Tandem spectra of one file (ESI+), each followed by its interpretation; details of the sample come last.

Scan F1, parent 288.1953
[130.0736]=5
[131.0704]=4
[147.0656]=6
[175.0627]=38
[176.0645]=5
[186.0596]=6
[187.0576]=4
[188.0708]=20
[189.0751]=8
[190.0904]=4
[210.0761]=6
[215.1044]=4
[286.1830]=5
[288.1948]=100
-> Best ion formula, uncertain: C18H26NO2+. A better scan would help confirm this. Retention 522 s.

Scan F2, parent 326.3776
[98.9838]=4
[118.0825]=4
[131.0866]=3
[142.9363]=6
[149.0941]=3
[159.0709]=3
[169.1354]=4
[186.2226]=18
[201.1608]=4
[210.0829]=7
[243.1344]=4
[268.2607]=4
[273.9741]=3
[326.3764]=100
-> Best ion formula, uncertain: C22H48N+. Retention 523 s.

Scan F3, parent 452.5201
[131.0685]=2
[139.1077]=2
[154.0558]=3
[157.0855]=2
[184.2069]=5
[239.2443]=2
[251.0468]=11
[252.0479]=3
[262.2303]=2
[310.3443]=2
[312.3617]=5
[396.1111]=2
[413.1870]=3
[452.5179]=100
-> Best ion formula, uncertain: C31H66N+. A better scan would help confirm this. Retention 524 s.

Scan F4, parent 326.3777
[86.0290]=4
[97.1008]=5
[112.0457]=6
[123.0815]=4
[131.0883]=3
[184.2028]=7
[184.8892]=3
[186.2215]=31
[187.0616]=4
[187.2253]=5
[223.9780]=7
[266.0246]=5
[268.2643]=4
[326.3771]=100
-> [M]+ of C22H48N; probably Didecyl-dimethylammonium, CCCCCCCCCC[N+](C)(C)CCCCCCCCCC or a near isomer. Retention 531 s.

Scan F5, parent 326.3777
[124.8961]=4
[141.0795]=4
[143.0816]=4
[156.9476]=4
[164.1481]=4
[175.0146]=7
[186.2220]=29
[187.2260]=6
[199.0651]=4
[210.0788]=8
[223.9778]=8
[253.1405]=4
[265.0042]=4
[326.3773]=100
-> Best ion formula, uncertain: C22H48N+. Retention 532 s.

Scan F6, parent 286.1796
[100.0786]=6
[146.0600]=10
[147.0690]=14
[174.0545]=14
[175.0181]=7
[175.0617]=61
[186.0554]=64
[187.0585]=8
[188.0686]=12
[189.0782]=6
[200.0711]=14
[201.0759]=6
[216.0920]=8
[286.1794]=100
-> The ion is C18H24NO2+. A better scan would help confirm this. Retention 534 s.

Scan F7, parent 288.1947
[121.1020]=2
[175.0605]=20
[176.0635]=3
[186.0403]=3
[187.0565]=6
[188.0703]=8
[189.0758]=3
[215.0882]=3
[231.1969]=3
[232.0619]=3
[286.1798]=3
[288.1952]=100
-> The ion is C18H26NO2+. A better scan would help confirm this. Retention 541 s.

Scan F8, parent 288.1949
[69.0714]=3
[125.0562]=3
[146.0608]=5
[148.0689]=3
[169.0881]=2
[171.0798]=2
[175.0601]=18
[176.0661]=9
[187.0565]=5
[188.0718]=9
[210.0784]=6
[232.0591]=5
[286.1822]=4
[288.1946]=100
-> The ion is C18H26NO2+. A better scan would help confirm this. Retention 542 s.

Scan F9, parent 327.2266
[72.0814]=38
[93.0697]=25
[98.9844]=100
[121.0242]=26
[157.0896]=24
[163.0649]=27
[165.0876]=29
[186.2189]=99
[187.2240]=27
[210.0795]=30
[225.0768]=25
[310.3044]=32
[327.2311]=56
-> Best ion formula, uncertain: C17H31N2O4+. This spectrum alone may not be enough to confirm it. Retention 544 s.

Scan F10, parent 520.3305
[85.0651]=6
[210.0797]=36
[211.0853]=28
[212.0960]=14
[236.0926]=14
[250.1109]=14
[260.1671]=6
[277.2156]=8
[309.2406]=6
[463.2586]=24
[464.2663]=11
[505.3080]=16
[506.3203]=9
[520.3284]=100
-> Neutral losses: C4H8 to 464.2663. By mass alone: 85.0651 C5H9O+. Retention 548 s.

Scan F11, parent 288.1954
[146.0587]=6 (C9H8NO+)
[147.0673]=4 (C9H9NO+•)
[175.0628]=24 (C10H9NO2+•)
[175.1501]=3
[176.0674]=5
[184.1704]=3
[186.0587]=4
[201.1384]=2
[202.0874]=5
[211.0850]=3
[226.2497]=3
[232.0610]=3
[286.1137]=3
[288.1949]=100 (precursor)
-> The ion is C18H26NO2+. A better scan would help confirm this. Retention 555 s.

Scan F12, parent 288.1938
[146.0569]=4
[156.9774]=2
[160.0714]=2
[169.1067]=2
[175.0629]=32 (C10H9NO2+•)
[176.0657]=4
[184.0761]=2
[188.0714]=6
[196.0182]=2
[202.0792]=2
[210.0776]=4
[212.0740]=2
[232.0608]=4
[288.1950]=100 (precursor)
-> The ion is C18H26NO2+. A better scan would help confirm this. Retention 558 s.

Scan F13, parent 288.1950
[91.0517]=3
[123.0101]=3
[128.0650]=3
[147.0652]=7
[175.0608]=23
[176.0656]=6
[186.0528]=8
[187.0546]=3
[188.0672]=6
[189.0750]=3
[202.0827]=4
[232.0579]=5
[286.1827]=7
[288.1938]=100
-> The ion is C18H26NO2+. A better scan would help confirm this. Retention 560 s.

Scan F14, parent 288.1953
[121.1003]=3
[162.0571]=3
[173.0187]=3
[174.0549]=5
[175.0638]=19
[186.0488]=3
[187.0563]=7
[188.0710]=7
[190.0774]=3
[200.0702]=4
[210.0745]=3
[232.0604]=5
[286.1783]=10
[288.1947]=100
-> The ion is C18H26NO2+. Retention 561 s.

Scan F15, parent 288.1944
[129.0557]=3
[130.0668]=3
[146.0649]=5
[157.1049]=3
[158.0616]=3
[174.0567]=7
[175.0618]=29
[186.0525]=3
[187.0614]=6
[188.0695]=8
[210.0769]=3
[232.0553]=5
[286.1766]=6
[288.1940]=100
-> The ion is C18H26NO2+. Retention 577 s.

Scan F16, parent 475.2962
[135.1203]=7
[157.0815]=9
[236.0865]=7
[251.0453]=69 (C12H12O4P+)
[252.0465]=9
[305.0970]=10
[307.1084]=100 (C16H20O4P+)
[308.1183]=22
[326.1197]=8
[363.1699]=85 (C20H28O4P+)
[364.1750]=21
[396.4122]=14
[418.2968]=9
[419.2289]=21
-> Ion C28H44O4P+, likely [M+H]+ of C28H43O4P; structure open. A better scan would help confirm this. Retention 578 s.
Structure candidates for C28H43O4P [M+H]+, most likely first: bis(2,4-ditert-butylphenyl) hydrogen phosphate, CC(C)(C)c1ccc(OP(=O)(O)Oc2ccc(C(C)(C)C)cc2C(C)(C)C)c(C(C)(C)C)c1 36% | bis(2,6-ditert-butylphenyl) hydrogen phosphate, CC(C)(C)c1cccc(C(C)(C)C)c1OP(=O)(O)Oc1c(C(C)(C)C)cccc1C(C)(C)C 5% | bis(4-tert-butylphenyl) 2-ethylhexyl phosphate, CCCCC(CC)COP(=O)(Oc1ccc(C(C)(C)C)cc1)Oc1ccc(C(C)(C)C)cc1 3% | CC(C)(C)CC(C)(C)c1ccc(OP(=O)(O)Oc2ccc(C(C)(C)CC(C)(C)C)cc2)cc1 3% | none of these 53%

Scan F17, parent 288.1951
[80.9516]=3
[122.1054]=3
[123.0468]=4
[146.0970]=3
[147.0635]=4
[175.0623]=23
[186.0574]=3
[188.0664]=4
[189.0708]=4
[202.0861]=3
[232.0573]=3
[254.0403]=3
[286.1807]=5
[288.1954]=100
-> The ion is C18H26NO2+. Retention 579 s.

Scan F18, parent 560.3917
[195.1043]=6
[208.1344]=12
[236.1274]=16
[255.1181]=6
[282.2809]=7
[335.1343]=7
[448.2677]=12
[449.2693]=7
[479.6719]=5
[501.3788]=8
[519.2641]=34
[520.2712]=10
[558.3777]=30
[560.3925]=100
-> Best ion formula, uncertain: C33H54NO6+. A better scan would help confirm this. Retention 582 s.

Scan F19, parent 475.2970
[153.0541]=12
[179.1057]=7
[181.0814]=8
[197.0775]=8
[251.0458]=96 (C12H12O4P+)
[252.0521]=15
[307.1073]=100 (C16H20O4P+)
[308.1158]=14 (C16H21O4P+•)
[363.1718]=76 (C20H28O4P+)
[364.1769]=38
[365.1802]=9
[419.2378]=12
[473.3968]=8
[475.2935]=7 (precursor)
-> [M+H]+ of C28H43O4P; best candidate, uncertain: bis(2,4-ditert-butylphenyl) hydrogen phosphate, CC(C)(C)c1ccc(OP(=O)(O)Oc2ccc(C(C)(C)C)cc2C(C)(C)C)c(C(C)(C)C)c1. Retention 583 s.
Structure candidates for C28H43O4P [M+H]+, most likely first: bis(2,4-ditert-butylphenyl) hydrogen phosphate, CC(C)(C)c1ccc(OP(=O)(O)Oc2ccc(C(C)(C)C)cc2C(C)(C)C)c(C(C)(C)C)c1 62% | none of these 38%

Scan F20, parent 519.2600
[91.0518]=4
[151.0205]=5 (C8H7OS+)
[197.0773]=8 (C8H14NaO4+)
[210.0849]=6
[232.0648]=10 (C12H12N2OS+•)
[235.1286]=6
[239.0617]=4
[255.1167]=5
[260.1584]=5 (C11H22N3O4+)
[311.1465]=6 (C15H20N4NaO2+)
[358.1461]=5
[363.1727]=5
[364.1775]=9
[519.2620]=100 (precursor)
-> [M+Na]+ of C24H40N4O5S; best candidate, uncertain: Cc1c(C)c(S(=O)(=O)NC(N)=NCCCC(N)C(=O)OC(C)(C)C)c(C)c2c1OC(C)(C)CC2. Another ion of the same compound would help confirm this. Retention 583 s.

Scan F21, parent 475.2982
[147.1140]=6
[148.0750]=9
[171.0655]=10
[251.0467]=94
[252.0486]=9
[305.1712]=9
[307.1088]=100 (C16H20O4P+)
[308.1143]=21
[363.1707]=88 (C20H28O4P+)
[363.7724]=6
[364.1737]=13
[365.1962]=7
[419.2317]=12 (C24H36O4P+ loss of C4H8)
[475.2946]=7 (precursor)
-> [M+H]+ of C28H43O4P; best candidate, uncertain: bis(2,4-ditert-butylphenyl) hydrogen phosphate, CC(C)(C)c1ccc(OP(=O)(O)Oc2ccc(C(C)(C)C)cc2C(C)(C)C)c(C(C)(C)C)c1. Retention 585 s.
Structure candidates for C28H43O4P [M+H]+, most likely first: bis(2,4-ditert-butylphenyl) hydrogen phosphate, CC(C)(C)c1ccc(OP(=O)(O)Oc2ccc(C(C)(C)C)cc2C(C)(C)C)c(C(C)(C)C)c1 63% | none of these 37%

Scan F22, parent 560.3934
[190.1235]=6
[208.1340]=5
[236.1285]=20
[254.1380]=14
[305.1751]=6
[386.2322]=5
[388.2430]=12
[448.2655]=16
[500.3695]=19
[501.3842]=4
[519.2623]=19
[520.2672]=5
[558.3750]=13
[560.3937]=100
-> Best ion formula, uncertain: C33H54NO6+. A better scan would help confirm this. Retention 585 s.

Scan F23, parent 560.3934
[163.1115]=4 (C11H15O+)
[190.1212]=6 (C12H16NO+)
[234.1099]=5
[236.1272]=22 (C13H18NO3+)
[254.1382]=4 (C13H20NO4+)
[388.2472]=18
[446.2506]=6 (C23H37NNaO6+)
[448.2671]=13 (C23H39NNaO6+)
[500.3715]=26 (C31H50NO4+ loss of H5NaO2)
[501.3730]=6
[519.2617]=19
[520.2631]=5
[558.3796]=6
[560.3920]=100 (precursor)
-> Ion C31H55NNaO6+, likely [M+Na]+ of C31H55NO6; structure open. Retention 586 s.

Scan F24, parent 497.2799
[193.0866]=6
[202.8907]=5
[237.1145]=10
[280.1297]=5 (C10H22N3O4S+)
[293.1711]=6 (C15H23N3O3+•)
[349.2493]=5 (C17H37N2O3S+)
[413.2683]=5
[414.2729]=13 (C24H36N3O3+ loss of H5NO2S)
[441.2147]=23 (C20H33N4O5S+ loss of C4H8)
[442.2119]=6
[443.2080]=8
[459.3760]=5
[495.2981]=25
[497.2792]=100 (precursor)
-> Best ion formula, uncertain: C24H41N4O5S+. A better scan would help confirm this. Retention 592 s.
Structure candidates for C24H40N4O5S [M+H]+, most likely first: Cc1c(C)c(S(=O)(=O)NC(N)=NCCCC(N)C(=O)OC(C)(C)C)c(C)c2c1OC(C)(C)CC2 29% | none of these 71%

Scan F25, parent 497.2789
[149.0728]=5 (C5H13N2OS+)
[165.0895]=5 (C10H13O2+)
[177.1622]=5 (C13H21+)
[197.0819]=5
[232.0593]=5 (C12H10NO4+)
[242.1548]=5
[260.1635]=8 (C16H22NO2+)
[263.1641]=4 (C16H23O3+)
[316.3125]=4
[360.2230]=4 (C21H32N2OS+•)
[441.2146]=28 (C20H33N4O5S+ loss of C4H8)
[442.2262]=7
[495.2995]=8
[497.2789]=100 (precursor)
-> Best ion formula, uncertain: C24H41N4O5S+. A better scan would help confirm this. Retention 594 s.
Structure candidates for C24H40N4O5S [M+H]+, most likely first: Cc1c(C)c(S(=O)(=O)NC(N)=NCCCC(N)C(=O)OC(C)(C)C)c(C)c2c1OC(C)(C)CC2 34% | none of these 66%

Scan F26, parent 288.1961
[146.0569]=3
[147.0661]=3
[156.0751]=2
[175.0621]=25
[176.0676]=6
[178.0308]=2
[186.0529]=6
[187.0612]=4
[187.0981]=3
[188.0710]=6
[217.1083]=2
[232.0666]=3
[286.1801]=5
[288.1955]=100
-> The ion is C18H26NO2+. Retention 596 s.

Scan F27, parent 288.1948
[126.1270]=2 (C8H16N+)
[130.0636]=3 (C9H8N+)
[147.0689]=8
[175.0123]=2
[175.0618]=24 (C10H9NO2+•)
[176.0634]=5
[186.0549]=5
[187.0592]=3
[188.0706]=16 (C11H10NO2+)
[189.0732]=4
[190.0808]=2
[232.0597]=5
[286.1795]=6
[288.1943]=100 (precursor)
-> The ion is C18H26NO2+. A better scan would help confirm this. Retention 597 s.

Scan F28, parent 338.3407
[69.0697]=47 (C5H9+)
[83.0855]=100 (C6H11+)
[93.0700]=46 (C7H9+)
[95.0855]=68 (C7H11+)
[97.0645]=49 (C6H9O+)
[97.1008]=94 (C7H13+)
[100.0748]=59 (C5H10NO+)
[111.0801]=57 (C7H11O+)
[114.0912]=63 (C6H12NO+)
[121.1003]=66 (C9H13+)
[135.1158]=81 (C10H15+)
[149.1320]=56 (C11H17+)
[303.3036]=46 (C22H39+ loss of H2O + NH3)
[338.3407]=90 (precursor)
-> Ion C22H44NO+, likely [M+H]+ of C22H43NO; structure open. Retention 599 s.

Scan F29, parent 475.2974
[146.0950]=5
[147.1157]=7 (C11H15+)
[165.0610]=5
[210.0772]=5
[251.0461]=100 (C12H12O4P+)
[252.0479]=8
[286.8897]=4
[307.1080]=93 (C16H20O4P+)
[308.1127]=13
[363.1711]=82 (C20H28O4P+)
[364.1761]=28
[419.2352]=18
[473.3520]=9
[473.3925]=5
-> Ion C28H44O4P+, likely [M+H]+ of C28H43O4P; structure open. Likely class: Organic phosphoric acids and derivatives. Retention 600 s.
Structure candidates for C28H43O4P [M+H]+, most likely first: bis(2,4-ditert-butylphenyl) hydrogen phosphate, CC(C)(C)c1ccc(OP(=O)(O)Oc2ccc(C(C)(C)C)cc2C(C)(C)C)c(C(C)(C)C)c1 30% | bis(2,6-ditert-butylphenyl) hydrogen phosphate, CC(C)(C)c1cccc(C(C)(C)C)c1OP(=O)(O)Oc1c(C(C)(C)C)cccc1C(C)(C)C 7% | CC(C)(C)CC(C)(C)c1ccc(OP(=O)(O)Oc2ccc(C(C)(C)CC(C)(C)C)cc2)cc1 4% | bis(3,5-ditert-butylphenyl) hydrogen phosphate, CC(C)(C)c1cc(OP(=O)(O)Oc2cc(C(C)(C)C)cc(C(C)(C)C)c2)cc(C(C)(C)C)c1 3% | none of these 56%

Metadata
Species: Pseudomonas aeruginosa
MS platform: impact
Strain: PAO1
Setting: static 24-well plate, 37 C
Porcine gastric mucin % w/v: 2
Medium: SDSU artificial sputum medium
Time: 72 h
Study: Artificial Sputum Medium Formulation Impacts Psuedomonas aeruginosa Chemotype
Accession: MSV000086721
